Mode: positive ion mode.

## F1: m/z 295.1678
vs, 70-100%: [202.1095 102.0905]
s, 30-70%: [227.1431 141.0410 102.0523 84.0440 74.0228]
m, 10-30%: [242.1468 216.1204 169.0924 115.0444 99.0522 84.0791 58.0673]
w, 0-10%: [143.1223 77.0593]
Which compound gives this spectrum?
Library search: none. No confident formula. Fragments with one fitting formula: 102.0523 C4H8NO2+, 84.0791 C5H10N+, 77.0593 C3H9O2+, 74.0228 C2H4NO2+. Eluted at 16.4 min.

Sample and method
Organism or sample type: Streptomyces sp.
Acquired on: 6530A Q-TOF LC/MS
Sample metadata: strain: KL118A; latitude and longitude as deposited: 18.06 N, 89.48 W
Title: Mexican Actinobacterial Isolates
